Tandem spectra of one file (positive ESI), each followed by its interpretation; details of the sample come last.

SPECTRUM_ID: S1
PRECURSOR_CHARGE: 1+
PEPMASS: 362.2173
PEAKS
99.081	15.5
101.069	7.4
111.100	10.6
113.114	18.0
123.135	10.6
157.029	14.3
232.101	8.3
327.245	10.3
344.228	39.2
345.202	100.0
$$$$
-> The ion is C17H32NO7+. This scan alone may not settle the call. Eluted at 423 s.

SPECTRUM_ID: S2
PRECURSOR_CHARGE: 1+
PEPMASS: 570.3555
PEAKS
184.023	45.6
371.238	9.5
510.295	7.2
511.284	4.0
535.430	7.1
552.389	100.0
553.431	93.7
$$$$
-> Ion formula probably C30H53NO7P+. This scan alone may not settle the call. Some main peaks are unassigned, so the spectrum may be mixed. Eluted at 429 s.

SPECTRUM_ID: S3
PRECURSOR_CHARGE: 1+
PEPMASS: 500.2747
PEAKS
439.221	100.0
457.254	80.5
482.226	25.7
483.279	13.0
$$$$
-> The ion is C23H44NNaO7P+. This scan alone may not settle the call. Eluted at 429 s.

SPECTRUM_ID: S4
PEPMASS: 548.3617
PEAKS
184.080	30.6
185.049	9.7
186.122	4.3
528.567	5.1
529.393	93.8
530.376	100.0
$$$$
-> Ion formula probably C28H53NO7P+. The selected precursor is its M+2 isotope peak. Eluted at 441 s.

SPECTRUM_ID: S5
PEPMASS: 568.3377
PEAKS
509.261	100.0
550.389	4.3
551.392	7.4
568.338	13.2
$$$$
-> Ion formula probably C28H52NNaO7P+. This scan alone may not settle the call. Eluted at 441 s.

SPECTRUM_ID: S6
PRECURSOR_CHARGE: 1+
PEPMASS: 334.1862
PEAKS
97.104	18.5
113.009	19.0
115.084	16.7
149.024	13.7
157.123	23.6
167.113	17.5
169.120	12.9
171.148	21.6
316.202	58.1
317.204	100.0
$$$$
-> The ion is C15H28NO7+. This scan alone may not settle the call. Eluted at 445 s.

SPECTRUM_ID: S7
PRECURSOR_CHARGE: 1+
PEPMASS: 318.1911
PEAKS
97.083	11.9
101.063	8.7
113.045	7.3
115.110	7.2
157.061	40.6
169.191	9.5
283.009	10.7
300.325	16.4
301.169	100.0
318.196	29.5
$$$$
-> The ion is C15H28NO6+. This scan alone may not settle the call. Eluted at 447 s.

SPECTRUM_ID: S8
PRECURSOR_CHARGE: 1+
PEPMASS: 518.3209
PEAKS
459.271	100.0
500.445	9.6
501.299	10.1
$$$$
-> Tentatively the lipid LPC 16:0 (C24H50NO7P, [M+Na]+). This scan alone may not settle the call. Eluted at 448 s.

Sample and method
MS platform: LTQ Velos ETD
Run type: pooled QC
Method: LC-MS/MS lipidomics positive mode
Project: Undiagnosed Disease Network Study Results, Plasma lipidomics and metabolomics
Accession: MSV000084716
